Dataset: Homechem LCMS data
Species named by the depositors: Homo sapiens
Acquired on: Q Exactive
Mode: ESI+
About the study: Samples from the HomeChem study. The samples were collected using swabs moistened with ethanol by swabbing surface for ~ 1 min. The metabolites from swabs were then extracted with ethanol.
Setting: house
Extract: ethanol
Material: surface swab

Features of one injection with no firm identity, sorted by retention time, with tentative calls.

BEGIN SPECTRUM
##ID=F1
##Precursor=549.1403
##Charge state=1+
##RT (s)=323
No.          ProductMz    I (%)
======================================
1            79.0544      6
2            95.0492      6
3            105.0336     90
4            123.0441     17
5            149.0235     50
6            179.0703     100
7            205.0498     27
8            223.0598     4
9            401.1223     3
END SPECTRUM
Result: Formula candidates: C29H25O11+, score 0.71. If right, neutral C29H24O11, [M+H]+. Assuming C29H25O11+: peaks explained: 205.0498 C11H9O4+, 179.0703 C10H11O3+, 149.0235 C8H5O3+, 123.0441 C7H7O2+, 105.0336 C7H5O+, 95.0492 C6H7O+, 79.0544 C6H7+. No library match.

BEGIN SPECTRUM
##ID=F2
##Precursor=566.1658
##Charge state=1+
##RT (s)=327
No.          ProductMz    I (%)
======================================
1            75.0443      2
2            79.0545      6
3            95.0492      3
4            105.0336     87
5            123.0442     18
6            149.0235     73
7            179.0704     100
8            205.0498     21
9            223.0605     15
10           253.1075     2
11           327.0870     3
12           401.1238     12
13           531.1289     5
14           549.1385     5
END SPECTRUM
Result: Ion formula probably C29H28NO11+. Confidence 0.51.
Peaks:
  549.1385: C29H25O11+ (loss of NH3)
  531.1289: C29H23O10+ (loss of H2O + NH3)
  401.1238: C21H21O8+
  223.0605: C11H11O5+
  205.0498: C11H9O4+
  179.0704: C10H11O3+
  149.0235: C8H5O3+
  123.0442: C7H7O2+
  105.0336: C7H5O+
  79.0545: C6H7+

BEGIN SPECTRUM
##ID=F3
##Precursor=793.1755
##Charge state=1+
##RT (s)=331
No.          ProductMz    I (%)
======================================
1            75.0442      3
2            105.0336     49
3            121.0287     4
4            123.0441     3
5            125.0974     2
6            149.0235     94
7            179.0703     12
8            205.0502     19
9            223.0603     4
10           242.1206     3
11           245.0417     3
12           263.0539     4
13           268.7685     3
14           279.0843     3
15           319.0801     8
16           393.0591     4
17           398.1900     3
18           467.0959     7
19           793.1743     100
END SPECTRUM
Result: C40H34NaO16+; most likely C40H34O16 as [M+Na]+. No structure assigned. Another ion of the same compound would help confirm this. Confidence 0.85.
Peaks:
  793.1743: C40H34NaO16+ precursor
  223.0603: C11H11O5+
  205.0502: C11H9O4+
  179.0703: C10H11O3+
  149.0235: C8H5O3+
  105.0336: C7H5O+
